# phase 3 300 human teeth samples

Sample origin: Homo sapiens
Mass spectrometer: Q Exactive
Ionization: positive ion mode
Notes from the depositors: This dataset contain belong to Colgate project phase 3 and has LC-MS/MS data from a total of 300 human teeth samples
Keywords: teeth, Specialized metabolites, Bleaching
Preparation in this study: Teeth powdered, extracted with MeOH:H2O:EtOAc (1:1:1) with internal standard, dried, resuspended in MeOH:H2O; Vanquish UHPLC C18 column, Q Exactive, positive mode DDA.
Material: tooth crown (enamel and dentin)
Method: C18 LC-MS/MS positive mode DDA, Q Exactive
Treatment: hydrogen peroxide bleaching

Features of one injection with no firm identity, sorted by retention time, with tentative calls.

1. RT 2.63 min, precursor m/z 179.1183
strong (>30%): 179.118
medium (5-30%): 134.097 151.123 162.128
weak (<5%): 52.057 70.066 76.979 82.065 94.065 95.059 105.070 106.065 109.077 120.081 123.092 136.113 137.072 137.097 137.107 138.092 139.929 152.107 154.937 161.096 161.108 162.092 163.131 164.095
The ion is C10H15N2O+. Estimated probability 0.96.
Annotated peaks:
  179.118: precursor
  164.095: C9H12N2O+•
  162.092: C10H12NO+
  161.108: C10H13N2+
  152.107: C9H14NO+
  151.123: C9H15N2+
  138.092: C8H12NO+
  137.107: C8H13N2+
  137.097: C9H13O+
  137.072: C7H9N2O+
  136.113: C9H14N+
  134.097: C9H12N+
  123.092: C7H11N2+
  120.081: C8H10N+
  109.077: C6H9N2+
  106.065: C7H8N+
  105.070: C8H9+
  94.065: C6H8N+
  82.065: C5H8N+
  70.066: C4H8N+

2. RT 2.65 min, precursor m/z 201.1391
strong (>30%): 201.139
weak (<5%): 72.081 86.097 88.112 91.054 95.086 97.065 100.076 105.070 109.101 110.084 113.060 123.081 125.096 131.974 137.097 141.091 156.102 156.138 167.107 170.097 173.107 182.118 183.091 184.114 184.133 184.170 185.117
Ion formula probably C13H17N2+.

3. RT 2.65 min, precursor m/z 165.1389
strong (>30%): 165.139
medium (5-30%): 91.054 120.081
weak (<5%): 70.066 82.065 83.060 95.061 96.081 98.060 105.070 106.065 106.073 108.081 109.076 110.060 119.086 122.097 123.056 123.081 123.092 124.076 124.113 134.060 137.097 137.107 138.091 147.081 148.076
Likely formula C10H16N2 ([M+H]+, ion C10H17N2+). A better scan would help confirm this. Estimated probability 0.73.
Chance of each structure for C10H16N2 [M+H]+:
  C1=C(C2=NCCCC2)CCCN1, p=21%
  2-butylidene-5-ethyl-1H-pyrazine, CCCC=C1C=NC(CC)=CN1, p=4%
  1-ethyl-6-methylidene-5-propan-2-ylpyridazine, C=C1C(C(C)C)=CC=NN1CC, p=4%
  none of these, p=71%
Annotated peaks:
  165.139: precursor
  137.107: C8H13N2+
  124.113: C8H14N+
  123.092: C7H11N2+
  122.097: C8H12N+
  120.081: C8H10N+
  119.086: C9H11+
  109.076: C6H9N2+
  108.081: C7H10N+
  106.065: C7H8N+
  105.070: C8H9+
  96.081: C6H10N+
  95.061: C5H7N2+
  91.054: C7H7+
  83.060: C4H7N2+
  82.065: C5H8N+
  70.066: C4H8N+

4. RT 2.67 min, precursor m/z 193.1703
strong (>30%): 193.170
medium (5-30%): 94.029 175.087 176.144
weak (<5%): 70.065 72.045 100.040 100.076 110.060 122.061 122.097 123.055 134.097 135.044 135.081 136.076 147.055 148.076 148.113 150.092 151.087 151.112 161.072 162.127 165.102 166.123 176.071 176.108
Ion formula probably C12H21N2+. The call may need more than this one scan.

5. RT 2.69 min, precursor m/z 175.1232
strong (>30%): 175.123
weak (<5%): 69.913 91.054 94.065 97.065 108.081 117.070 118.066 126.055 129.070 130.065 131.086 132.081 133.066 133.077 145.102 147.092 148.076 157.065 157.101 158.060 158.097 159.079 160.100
Likely formula C11H14N2 ([M+H]+, ion C11H15N2+). Estimated probability 0.72.
Annotated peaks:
  175.123: precursor
  160.100: C10H12N2+•
  158.097: C11H12N+
  147.092: C9H11N2+
  133.077: C8H9N2+
  132.081: C9H10N+
  131.086: C10H11+
  130.065: C9H8N+
  129.070: C10H9+
  118.066: C8H8N+
  117.070: C9H9+
  108.081: C7H10N+
  94.065: C6H8N+
  91.054: C7H7+

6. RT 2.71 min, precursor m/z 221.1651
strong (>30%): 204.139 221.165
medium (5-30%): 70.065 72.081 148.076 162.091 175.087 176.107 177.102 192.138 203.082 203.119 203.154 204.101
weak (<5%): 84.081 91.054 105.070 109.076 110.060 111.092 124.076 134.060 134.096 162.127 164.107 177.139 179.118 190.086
Likely formula C13H20N2O ([M+H]+, ion C13H21N2O+). Estimated probability 0.83.
Annotated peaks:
  221.165: precursor
  204.139: C13H18NO+
  203.154: C13H19N2+
  192.138: C12H18NO+
  179.118: C10H15N2O+
  177.139: C11H17N2+
  177.102: C10H13N2O+
  176.107: C11H14NO+
  164.107: C10H14NO+
  162.127: C11H16N+
  162.091: C10H12NO+
  148.076: C9H10NO+
  134.096: C9H12N+
  134.060: C8H8NO+
  124.076: C7H10NO+
  111.092: C6H11N2+
  110.060: C6H8NO+
  109.076: C6H9N2+
  105.070: C8H9+
  91.054: C7H7+
  84.081: C5H10N+
  72.081: C4H10N+
  70.065: C4H8N+

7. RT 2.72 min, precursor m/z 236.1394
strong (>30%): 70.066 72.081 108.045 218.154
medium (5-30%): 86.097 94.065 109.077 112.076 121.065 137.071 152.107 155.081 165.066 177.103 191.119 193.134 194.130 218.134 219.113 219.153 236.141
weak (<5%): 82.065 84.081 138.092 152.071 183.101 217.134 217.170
Likely formula C12H17N3O2 ([M+H]+, ion C12H18N3O2+). Estimated probability 0.79.
Chance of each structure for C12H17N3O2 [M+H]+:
  Cn1cccc1C(=O)NCC(=O)N1CCCC1 (in silico), p=7%
  Inidascamine, NC(C(=O)N1CCCC1)C(O)c1ccncc1, p=4%
  none of these, p=89%
Annotated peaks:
  236.141: precursor
  219.113: C12H15N2O2+
  194.130: C10H16N3O+
  193.134: C11H17N2O+
  191.119: C11H15N2O+
  177.103: C10H13N2O+
  165.066: C8H9N2O2+
  155.081: C7H11N2O2+
  152.107: C9H14NO+
  152.071: C8H10NO2+
  138.092: C8H12NO+
  137.071: C7H9N2O+
  121.065: C8H9O+
  112.076: C6H10NO+
  109.077: C6H9N2+
  108.045: C6H6NO+
  94.065: C6H8N+
  86.097: C5H12N+
  84.081: C5H10N+
  82.065: C5H8N+
  72.081: C4H10N+
  70.066: C4H8N+

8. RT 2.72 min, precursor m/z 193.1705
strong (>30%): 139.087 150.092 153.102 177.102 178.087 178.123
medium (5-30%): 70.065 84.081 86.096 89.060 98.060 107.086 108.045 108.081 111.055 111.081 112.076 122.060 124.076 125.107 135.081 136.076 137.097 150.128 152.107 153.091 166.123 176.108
Precursor loses C5H8 to 125.107. Fragments with one fitting formula: 150.128 C10H16N+, 125.107 C7H13N2+, 108.081 C7H10N+, 107.086 C8H11+, 86.096 C5H12N+, 84.081 C5H10N+, 70.065 C4H8N+. Commonly read as 86.096 (leucine or isoleucine immonium), 70.065 (proline immonium), though other structures fit. No formula scored well. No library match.

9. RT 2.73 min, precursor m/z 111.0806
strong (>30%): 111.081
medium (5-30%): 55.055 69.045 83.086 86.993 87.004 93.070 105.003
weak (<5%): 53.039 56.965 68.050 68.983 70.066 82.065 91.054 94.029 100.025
Precursor loses H2O to 93.070, CO to 83.086. Fragments with one fitting formula: 93.070 C7H9+, 83.086 C6H11+, 82.065 C5H8N+, 69.045 C3H5N2+, 68.050 C4H6N+, 55.055 C4H7+, 53.039 C4H5+. No formula scored well. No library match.

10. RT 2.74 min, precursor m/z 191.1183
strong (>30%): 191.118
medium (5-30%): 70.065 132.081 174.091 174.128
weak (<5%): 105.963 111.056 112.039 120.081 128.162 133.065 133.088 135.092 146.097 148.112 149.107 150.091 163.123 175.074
Ion formula probably C11H15N2O+. Estimated probability 0.89.
Annotated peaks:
  191.118: precursor
  174.091: C11H12NO+
  163.123: C10H15N2+
  150.091: C9H12NO+
  149.107: C9H13N2+
  148.112: C10H14N+
  146.097: C10H12N+
  135.092: C8H11N2+
  133.065: C9H9O+
  132.081: C9H10N+
  120.081: C8H10N+
  111.056: C5H7N2O+
  70.065: C4H8N+

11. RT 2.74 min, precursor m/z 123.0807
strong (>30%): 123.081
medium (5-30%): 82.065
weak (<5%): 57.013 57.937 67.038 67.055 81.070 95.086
The ion is C8H11O+.

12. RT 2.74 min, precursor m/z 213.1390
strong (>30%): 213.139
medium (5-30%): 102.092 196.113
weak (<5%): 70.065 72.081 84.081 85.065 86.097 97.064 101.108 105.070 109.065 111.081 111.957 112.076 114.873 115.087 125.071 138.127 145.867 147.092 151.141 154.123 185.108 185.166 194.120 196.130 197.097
The ion is C14H17N2+. A better scan would help confirm this.

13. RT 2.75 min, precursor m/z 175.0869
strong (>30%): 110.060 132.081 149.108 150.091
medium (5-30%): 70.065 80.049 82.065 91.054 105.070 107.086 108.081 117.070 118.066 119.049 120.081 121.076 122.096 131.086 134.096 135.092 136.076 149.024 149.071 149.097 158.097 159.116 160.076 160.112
Ion formula probably C10H11N2O+. Estimated probability 0.86.
Annotated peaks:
  149.071: C8H9N2O+
  136.076: C8H10NO+
  132.081: C9H10N+
  121.076: C7H9N2+
  120.081: C8H10N+
  119.049: C8H7O+
  118.066: C8H8N+
  117.070: C9H9+
  110.060: C6H8NO+
  108.081: C7H10N+
  107.086: C8H11+
  105.070: C8H9+
  91.054: C7H7+
  82.065: C5H8N+
  80.049: C5H6N+
  70.065: C4H8N+

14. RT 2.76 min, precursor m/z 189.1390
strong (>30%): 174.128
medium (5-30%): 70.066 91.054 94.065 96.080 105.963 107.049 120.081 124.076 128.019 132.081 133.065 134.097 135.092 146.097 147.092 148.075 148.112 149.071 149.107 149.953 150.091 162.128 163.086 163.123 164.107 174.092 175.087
Ion formula probably C12H17N2+.

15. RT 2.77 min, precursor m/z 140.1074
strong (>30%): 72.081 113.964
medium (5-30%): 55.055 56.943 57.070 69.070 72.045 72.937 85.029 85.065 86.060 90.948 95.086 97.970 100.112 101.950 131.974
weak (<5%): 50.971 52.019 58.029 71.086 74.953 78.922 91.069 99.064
Ion formula probably C8H14NO+. Much of the strong signal is not assigned to this ion.

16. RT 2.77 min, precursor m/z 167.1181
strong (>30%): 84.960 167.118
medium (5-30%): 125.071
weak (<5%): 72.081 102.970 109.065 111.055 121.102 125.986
The ion is C9H15N2O+.

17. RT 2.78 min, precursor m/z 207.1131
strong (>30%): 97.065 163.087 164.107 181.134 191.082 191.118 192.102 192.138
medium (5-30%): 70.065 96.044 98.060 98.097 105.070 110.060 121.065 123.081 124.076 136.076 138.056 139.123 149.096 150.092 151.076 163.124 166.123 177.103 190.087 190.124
Ion formula probably C11H15N2O2+. Estimated probability 0.75.
Annotated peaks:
  191.082: C10H11N2O2+
  190.087: C11H12NO2+
  177.103: C10H13N2O+
  164.107: C10H14NO+
  163.124: C10H15N2+
  163.087: C9H11N2O+
  151.076: C9H11O2+
  150.092: C9H12NO+
  149.096: C10H13O+
  138.056: C7H8NO2+
  136.076: C8H10NO+
  124.076: C7H10NO+
  123.081: C8H11O+
  121.065: C8H9O+
  110.060: C6H8NO+
  105.070: C8H9+
  98.097: C6H12N+
  98.060: C5H8NO+
  97.065: C6H9O+
  96.044: C5H6NO+
  70.065: C4H8N+

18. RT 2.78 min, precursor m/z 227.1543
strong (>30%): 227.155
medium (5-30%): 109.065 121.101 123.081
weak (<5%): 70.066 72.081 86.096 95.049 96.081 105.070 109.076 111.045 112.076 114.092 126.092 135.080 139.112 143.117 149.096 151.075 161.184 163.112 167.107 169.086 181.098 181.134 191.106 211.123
Ion formula probably C15H19N2+. A better scan would help confirm this.

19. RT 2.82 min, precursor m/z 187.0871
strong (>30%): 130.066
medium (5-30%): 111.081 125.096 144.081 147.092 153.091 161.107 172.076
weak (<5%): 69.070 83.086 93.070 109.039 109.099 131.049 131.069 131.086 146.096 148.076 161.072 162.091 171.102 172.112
Likely formula C11H10N2O ([M+H]+, ion C11H11N2O+). A better scan would help confirm this. Estimated probability 0.71.
Annotated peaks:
  161.072: C9H9N2O+
  148.076: C9H10NO+
  144.081: C10H10N+
  131.049: C9H7O+
  130.066: C9H8N+
  93.070: C7H9+
